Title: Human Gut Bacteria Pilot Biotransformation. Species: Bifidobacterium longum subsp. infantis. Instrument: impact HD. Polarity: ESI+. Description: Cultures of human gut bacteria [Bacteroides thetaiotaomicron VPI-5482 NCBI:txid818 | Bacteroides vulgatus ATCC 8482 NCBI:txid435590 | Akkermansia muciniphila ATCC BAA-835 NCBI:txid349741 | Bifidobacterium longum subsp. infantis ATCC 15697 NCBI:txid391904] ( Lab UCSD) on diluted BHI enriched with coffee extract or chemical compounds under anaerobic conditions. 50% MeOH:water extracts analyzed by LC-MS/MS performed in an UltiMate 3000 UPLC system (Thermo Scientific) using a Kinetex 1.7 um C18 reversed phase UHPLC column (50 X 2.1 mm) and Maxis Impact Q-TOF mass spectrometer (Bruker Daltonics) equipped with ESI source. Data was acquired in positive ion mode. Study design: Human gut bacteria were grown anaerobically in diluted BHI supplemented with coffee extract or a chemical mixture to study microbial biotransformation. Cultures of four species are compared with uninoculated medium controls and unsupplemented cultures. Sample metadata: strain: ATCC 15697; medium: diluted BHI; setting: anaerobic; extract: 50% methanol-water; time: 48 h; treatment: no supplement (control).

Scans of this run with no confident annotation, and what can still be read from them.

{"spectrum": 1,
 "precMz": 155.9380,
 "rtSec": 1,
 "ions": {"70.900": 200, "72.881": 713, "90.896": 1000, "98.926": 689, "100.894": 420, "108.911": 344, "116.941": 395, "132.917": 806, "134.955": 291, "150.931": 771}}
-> Reads as inorganic or metal-containing ion.

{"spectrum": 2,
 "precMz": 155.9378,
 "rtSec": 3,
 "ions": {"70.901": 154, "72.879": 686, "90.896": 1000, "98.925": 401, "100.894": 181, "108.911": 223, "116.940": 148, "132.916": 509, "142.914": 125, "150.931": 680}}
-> Reads as inorganic or metal-containing ion.

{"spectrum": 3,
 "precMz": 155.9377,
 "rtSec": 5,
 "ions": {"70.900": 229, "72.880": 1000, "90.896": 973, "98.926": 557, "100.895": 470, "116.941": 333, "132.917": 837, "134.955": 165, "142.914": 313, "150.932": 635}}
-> Reads as inorganic or metal-containing ion.

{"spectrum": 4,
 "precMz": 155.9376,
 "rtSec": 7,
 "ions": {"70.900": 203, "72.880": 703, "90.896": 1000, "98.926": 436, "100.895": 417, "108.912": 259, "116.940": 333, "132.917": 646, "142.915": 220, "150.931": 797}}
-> Reads as inorganic or metal-containing ion.

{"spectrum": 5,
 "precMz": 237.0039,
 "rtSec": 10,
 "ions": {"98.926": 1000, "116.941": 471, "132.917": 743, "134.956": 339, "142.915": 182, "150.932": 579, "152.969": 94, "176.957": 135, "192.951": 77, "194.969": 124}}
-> Reads as inorganic or metal-containing ion.

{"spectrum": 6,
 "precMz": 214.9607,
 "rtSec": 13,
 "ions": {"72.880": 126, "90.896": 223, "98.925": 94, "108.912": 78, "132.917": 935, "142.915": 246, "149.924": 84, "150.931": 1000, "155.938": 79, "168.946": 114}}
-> Reads as inorganic or metal-containing ion.

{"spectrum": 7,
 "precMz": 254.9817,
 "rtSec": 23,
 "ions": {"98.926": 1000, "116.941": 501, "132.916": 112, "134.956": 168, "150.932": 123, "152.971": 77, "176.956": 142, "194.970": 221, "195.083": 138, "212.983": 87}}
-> Reads as inorganic or metal-containing ion.

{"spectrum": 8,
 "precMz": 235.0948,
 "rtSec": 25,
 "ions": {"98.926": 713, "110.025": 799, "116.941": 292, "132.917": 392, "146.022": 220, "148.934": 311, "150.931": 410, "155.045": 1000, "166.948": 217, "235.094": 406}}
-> No annotation.

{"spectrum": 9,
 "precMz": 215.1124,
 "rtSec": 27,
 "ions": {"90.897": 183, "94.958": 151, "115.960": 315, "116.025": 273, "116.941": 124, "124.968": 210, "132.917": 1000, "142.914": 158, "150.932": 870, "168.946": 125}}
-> Reads as inorganic or metal-containing ion.

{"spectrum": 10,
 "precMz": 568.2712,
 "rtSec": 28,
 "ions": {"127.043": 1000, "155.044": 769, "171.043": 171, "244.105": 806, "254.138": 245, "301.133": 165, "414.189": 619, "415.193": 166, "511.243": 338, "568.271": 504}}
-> Unknown.

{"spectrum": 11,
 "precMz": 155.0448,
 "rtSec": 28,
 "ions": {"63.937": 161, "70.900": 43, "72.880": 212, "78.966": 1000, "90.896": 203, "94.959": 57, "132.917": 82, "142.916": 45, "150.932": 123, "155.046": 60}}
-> Reads as inorganic or metal-containing ion.

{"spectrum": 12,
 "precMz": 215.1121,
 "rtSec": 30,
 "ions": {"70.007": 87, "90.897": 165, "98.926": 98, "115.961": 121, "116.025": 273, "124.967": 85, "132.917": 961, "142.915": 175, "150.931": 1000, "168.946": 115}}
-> Reads as inorganic or metal-containing ion.

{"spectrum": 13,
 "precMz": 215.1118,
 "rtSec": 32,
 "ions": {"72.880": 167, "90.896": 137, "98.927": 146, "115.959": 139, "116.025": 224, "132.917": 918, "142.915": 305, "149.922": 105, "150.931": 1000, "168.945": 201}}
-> Reads as inorganic or metal-containing ion.

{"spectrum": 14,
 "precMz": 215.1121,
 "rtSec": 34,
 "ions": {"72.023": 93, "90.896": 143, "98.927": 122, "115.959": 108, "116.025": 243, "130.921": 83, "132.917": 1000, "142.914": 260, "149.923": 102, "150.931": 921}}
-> Reads as inorganic or metal-containing ion.

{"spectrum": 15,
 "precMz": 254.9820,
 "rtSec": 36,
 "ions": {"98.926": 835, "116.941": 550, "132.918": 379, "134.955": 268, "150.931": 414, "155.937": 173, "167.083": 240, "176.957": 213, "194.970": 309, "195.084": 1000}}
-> Reads as inorganic or metal-containing ion.

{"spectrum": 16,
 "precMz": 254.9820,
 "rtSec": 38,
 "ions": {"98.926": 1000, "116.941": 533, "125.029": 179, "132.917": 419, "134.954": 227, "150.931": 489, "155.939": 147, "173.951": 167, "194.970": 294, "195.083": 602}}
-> Reads as inorganic or metal-containing ion.

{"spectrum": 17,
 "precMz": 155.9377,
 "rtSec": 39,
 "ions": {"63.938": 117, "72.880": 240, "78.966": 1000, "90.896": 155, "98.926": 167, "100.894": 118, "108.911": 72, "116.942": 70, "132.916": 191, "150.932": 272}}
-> Reads as inorganic or metal-containing ion.

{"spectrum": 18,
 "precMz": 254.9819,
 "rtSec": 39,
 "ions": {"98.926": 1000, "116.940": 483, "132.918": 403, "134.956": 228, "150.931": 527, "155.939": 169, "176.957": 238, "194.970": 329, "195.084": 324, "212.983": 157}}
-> Reads as inorganic or metal-containing ion.

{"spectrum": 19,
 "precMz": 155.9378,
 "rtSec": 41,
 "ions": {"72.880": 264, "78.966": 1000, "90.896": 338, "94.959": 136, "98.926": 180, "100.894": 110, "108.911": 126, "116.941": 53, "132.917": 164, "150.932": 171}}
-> Reads as inorganic or metal-containing ion.

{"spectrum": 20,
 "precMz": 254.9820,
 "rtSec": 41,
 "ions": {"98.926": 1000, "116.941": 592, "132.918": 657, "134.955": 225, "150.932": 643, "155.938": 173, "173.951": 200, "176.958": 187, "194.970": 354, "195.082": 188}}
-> Reads as inorganic or metal-containing ion.

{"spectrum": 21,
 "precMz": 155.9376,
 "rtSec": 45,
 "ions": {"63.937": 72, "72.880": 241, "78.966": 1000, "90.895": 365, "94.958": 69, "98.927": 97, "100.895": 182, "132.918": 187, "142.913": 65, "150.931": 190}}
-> Reads as inorganic or metal-containing ion.

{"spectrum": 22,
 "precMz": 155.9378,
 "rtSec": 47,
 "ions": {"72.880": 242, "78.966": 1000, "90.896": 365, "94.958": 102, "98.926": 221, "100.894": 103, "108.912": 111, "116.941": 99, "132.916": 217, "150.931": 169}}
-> Reads as inorganic or metal-containing ion.

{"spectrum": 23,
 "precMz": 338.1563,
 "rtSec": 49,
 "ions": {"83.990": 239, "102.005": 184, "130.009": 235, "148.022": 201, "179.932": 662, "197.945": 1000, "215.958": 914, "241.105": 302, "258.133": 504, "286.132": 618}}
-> No annotation.

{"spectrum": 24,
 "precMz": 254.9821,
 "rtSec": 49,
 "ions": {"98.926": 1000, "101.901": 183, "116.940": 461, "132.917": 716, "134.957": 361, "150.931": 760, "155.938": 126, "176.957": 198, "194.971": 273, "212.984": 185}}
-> Reads as inorganic or metal-containing ion.

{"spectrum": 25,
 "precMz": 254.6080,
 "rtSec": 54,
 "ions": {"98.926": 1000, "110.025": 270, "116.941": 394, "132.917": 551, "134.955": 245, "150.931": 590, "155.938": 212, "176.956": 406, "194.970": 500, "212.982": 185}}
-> Reads as inorganic or metal-containing ion.

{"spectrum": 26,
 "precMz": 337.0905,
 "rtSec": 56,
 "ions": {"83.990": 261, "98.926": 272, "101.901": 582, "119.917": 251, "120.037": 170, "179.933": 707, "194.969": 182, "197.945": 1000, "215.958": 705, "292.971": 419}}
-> No confident match or formula.

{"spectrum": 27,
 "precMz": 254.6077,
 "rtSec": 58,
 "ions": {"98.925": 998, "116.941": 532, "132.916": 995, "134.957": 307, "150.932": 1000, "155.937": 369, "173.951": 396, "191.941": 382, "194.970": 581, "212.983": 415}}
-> Reads as inorganic or metal-containing ion.

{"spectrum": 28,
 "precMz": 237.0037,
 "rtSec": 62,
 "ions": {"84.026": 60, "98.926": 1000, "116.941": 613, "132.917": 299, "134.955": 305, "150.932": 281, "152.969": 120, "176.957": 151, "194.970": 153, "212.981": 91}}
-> Reads as inorganic or metal-containing ion.

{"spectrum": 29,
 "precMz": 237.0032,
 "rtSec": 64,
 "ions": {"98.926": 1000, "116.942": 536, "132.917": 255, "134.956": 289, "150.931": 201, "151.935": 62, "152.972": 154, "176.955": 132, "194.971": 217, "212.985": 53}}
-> Reads as inorganic or metal-containing ion.

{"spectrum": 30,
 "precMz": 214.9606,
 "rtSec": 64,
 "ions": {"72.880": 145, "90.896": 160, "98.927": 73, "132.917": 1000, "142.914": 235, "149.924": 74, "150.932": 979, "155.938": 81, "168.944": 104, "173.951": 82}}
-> Reads as inorganic or metal-containing ion.
